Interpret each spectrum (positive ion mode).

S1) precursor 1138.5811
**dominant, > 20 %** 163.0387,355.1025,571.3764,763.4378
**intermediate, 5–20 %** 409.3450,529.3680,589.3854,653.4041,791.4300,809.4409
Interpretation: Tentative composition C54H90NO24+. The selected precursor is its M+2 isotope peak. Retention 5.3 min.

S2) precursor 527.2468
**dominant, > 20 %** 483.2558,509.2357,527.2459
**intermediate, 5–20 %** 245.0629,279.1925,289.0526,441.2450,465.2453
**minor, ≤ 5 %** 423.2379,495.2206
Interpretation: Likely formula C24H40O11 ([M+Na]+, ion C24H40NaO11+). Retention 5.4 min.
Peaks: 527.2459 precursor; 509.2357 C24H38NaO10+ loss of H2O; 495.2206 C23H36NaO10+ loss of CH4O; 483.2558 C23H40NaO9+ loss of CO2; 465.2453 C23H38NaO8+ loss of CH2O3; 441.2450 C21H38NaO8+ loss of C3H2O3; 289.0526 C9H14NaO9+; 279.1925 C15H28NaO3+; 245.0629 C8H14NaO7+

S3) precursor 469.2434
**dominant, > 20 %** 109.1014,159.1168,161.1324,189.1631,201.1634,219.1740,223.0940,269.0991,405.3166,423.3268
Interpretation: Tentative composition C22H38NaO9+. This scan alone may not settle the call. Retention 5.4 min.
Peaks: 269.0991 C11H18NaO6+; 223.0940 C10H16NaO4+; 219.1740 C15H23O+; 201.1634 C15H21+; 189.1631 C14H21+; 161.1324 C12H17+; 159.1168 C12H15+; 109.1014 C8H13+

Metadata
Organism: Ilex verticillata
Instrument: Orbitrap Fusion
Study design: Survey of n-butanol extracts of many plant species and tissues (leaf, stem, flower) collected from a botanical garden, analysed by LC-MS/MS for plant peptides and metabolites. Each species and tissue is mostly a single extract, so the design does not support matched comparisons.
Setting: botanical garden, adult live plants
Material: leaf
Title: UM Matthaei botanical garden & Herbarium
